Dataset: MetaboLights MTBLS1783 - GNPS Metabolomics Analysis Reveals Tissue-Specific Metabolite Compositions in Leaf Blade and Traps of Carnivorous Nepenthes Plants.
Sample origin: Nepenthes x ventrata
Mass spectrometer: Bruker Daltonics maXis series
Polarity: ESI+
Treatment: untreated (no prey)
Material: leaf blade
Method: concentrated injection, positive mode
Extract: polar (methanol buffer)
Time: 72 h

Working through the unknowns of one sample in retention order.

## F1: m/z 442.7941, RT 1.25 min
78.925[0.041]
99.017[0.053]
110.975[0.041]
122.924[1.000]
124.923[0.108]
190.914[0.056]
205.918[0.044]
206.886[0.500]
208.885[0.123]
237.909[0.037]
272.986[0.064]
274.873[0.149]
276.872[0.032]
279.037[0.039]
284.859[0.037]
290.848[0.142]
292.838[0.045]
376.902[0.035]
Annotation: Reads as inorganic or metal-containing ion.

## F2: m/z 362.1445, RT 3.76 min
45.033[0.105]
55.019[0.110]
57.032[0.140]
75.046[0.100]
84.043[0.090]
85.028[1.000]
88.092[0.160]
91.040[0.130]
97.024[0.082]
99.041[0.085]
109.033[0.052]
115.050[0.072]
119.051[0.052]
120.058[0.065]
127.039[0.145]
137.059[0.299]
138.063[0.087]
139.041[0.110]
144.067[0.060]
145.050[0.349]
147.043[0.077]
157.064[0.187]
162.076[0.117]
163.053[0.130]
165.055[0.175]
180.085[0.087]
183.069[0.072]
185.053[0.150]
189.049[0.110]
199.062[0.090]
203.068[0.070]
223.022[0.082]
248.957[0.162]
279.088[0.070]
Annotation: Ion C15H24NO9+, likely [M+NH4]+ of C15H20O9; structure open. A better scan would help confirm this.
Fragment ions: 165.055: C9H9O3+ loss of C6H15NO6; 162.076: C6H12NO4+; 157.064: C11H9O+; 145.050: C6H9O4+; 137.059: C8H9O2+; 127.039: C6H7O3+; 85.028: C4H5O2+; 55.019: C3H3O+; 45.033: C2H5O+

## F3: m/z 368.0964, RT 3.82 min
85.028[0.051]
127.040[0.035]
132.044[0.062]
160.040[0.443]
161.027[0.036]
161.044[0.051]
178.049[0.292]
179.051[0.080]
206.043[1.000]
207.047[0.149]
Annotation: The ion is C16H18NO9+. A better scan would help confirm this.
